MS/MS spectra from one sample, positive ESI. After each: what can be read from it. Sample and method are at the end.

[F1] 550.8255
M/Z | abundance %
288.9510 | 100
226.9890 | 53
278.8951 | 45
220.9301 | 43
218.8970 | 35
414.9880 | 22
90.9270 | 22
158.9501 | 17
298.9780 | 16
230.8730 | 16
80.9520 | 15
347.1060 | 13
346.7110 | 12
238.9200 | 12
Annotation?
Reads as inorganic or metal-containing ion. (p = 0.65). Elutes at 6.7 min.

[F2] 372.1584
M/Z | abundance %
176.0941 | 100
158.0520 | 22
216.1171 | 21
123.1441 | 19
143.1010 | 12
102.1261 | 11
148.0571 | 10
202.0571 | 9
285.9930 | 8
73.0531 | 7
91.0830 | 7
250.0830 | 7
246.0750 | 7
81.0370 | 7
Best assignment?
[M+H]+ of C19H22ClN5O, probably Trazodone, O=c1n(CCCN2CCN(c3cccc(Cl)c3)CC2)nc2ccccn12. A better scan would help confirm this. (p = 0.86). Elutes at 6.7 min.
Candidates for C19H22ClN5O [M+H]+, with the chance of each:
Trazodone, O=c1n(CCCN2CCN(c3cccc(Cl)c3)CC2)nc2ccccn12, p=0.86
something else, p=0.14
Peaks:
176.0941 = C7H15ClN3+

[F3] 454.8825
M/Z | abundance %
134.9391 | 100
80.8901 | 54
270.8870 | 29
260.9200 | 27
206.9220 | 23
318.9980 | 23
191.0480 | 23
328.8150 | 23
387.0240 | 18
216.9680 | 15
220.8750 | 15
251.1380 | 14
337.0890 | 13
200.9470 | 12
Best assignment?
Reads as inorganic or metal-containing ion. (p = 0.65). Elutes at 6.7 min.

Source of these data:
Species: Homo sapiens
Instrument: Orbitrap Eclipse
Method: MS/MS in quadrupole linear ion trap
Material: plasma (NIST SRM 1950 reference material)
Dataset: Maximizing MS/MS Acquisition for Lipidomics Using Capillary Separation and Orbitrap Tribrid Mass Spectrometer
